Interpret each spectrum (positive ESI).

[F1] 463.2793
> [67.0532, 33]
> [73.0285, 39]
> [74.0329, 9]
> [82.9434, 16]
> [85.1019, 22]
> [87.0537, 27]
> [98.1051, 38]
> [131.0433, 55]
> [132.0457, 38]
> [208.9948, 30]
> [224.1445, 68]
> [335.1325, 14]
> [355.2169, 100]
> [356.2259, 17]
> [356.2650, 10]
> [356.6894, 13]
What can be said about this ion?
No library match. Candidate ion formulas, none certain: C25H39N2O6+ (score 0.12, explains 81%). Small ions: 87.0537 C3H7N2O+, 85.1019 C6H13+, 73.0285 C3H5O2+. Elutes at 4.7 min.

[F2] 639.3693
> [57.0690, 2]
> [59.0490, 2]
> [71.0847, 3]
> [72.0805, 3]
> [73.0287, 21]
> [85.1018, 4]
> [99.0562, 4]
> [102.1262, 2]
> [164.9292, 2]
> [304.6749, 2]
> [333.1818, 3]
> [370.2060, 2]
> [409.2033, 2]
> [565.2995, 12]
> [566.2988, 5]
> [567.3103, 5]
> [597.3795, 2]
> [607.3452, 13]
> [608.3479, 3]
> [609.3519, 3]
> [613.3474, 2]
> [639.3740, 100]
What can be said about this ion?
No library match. No confident formula. Mass differences fit CH4O to 607.3452. Small ions: 102.1262 C6H16N+, 99.0562 C4H7N2O+, 85.1018 C6H13+, 73.0287 C3H5O2+, 72.0805 C4H10N+, 71.0847 C5H11+, 59.0490 C3H7O+, 57.0690 C4H9+. Elutes at 4.8 min.

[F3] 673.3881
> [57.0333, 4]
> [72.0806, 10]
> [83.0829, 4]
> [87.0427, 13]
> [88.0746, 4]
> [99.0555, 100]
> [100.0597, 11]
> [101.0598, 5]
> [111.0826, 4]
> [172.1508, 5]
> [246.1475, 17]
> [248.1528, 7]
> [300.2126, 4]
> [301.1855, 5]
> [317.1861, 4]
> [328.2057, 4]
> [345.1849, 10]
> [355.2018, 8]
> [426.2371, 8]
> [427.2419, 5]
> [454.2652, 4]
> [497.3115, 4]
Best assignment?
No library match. No confident formula. Small ions: 99.0555 C4H7N2O+, 87.0427 C4H7O2+, 72.0806 C4H10N+. Elutes at 4.8 min.

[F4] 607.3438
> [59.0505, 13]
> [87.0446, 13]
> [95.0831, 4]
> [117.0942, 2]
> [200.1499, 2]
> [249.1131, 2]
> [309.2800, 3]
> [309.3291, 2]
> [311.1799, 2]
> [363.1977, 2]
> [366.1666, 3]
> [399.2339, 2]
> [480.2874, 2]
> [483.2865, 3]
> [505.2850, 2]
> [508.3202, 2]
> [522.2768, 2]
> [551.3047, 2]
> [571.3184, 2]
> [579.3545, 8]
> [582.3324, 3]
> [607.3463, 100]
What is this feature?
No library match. No confident formula. Mass differences fit CO to 579.3545. Small ions: 87.0446 C4H7O2+, 59.0505 C3H7O+. Elutes at 4.9 min.

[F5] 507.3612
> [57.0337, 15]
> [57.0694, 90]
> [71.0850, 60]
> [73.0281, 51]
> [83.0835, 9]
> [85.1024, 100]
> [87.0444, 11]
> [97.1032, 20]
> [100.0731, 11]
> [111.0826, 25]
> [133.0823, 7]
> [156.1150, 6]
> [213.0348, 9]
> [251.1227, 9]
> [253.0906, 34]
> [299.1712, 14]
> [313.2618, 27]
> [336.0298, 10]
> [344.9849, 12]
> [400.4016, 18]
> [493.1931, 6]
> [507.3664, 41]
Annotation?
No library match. Candidate ion formulas, none certain: C25H51N2O8+ (score 0.14, explains 69%). Small ions: 87.0444 C4H7O2+, 85.1024 C6H13+, 83.0835 C6H11+, 73.0281 C3H5O2+, 71.0850 C5H11+, 57.0694 C4H9+, 57.0337 C3H5O+. Elutes at 5.0 min.

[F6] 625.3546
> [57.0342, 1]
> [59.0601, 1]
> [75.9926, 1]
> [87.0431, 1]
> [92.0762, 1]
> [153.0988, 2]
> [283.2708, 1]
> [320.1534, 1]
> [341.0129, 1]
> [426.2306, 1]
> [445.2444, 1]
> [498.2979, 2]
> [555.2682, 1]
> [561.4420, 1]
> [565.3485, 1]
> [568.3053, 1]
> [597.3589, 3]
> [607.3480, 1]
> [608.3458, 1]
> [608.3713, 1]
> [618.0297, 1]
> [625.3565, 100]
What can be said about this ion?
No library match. No confident formula. Mass differences fit H2O to 607.3480, CO to 597.3589. Small ions: 87.0431 C4H7O2+, 59.0601 C2H7N2+, 57.0342 C3H5O+. Elutes at 5.1 min.

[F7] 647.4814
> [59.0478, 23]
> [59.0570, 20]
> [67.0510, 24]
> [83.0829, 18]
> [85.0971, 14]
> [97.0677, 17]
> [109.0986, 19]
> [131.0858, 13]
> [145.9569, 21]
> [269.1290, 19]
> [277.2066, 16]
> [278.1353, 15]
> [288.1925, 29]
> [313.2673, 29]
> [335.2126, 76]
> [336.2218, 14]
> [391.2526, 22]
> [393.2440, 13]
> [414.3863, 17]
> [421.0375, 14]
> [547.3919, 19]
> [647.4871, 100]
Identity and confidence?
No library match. No confident formula. Small ions: 59.0478 C3H7O+. Elutes at 5.3 min.

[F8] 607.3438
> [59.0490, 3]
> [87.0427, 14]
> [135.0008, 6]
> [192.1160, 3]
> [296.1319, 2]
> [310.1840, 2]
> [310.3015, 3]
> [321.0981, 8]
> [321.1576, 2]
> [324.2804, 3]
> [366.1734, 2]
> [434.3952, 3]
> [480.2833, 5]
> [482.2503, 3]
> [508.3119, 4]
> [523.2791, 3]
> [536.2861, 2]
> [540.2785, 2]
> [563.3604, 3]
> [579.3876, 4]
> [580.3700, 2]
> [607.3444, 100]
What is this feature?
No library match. No confident formula. Small ions: 87.0427 C4H7O2+, 59.0490 C3H7O+. Elutes at 5.3 min.

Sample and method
Listed for the study as a whole: Scopulariopsis sp, Beauveria sp.
Mass spectrometer: 6545 Quadrupole Time-of-Flight
Material: fungal culture extract
Extract: ethyl acetate
Strain: CMB-F333
Data set: FISH LIBRARY Lipodepsipeptides
MassIVE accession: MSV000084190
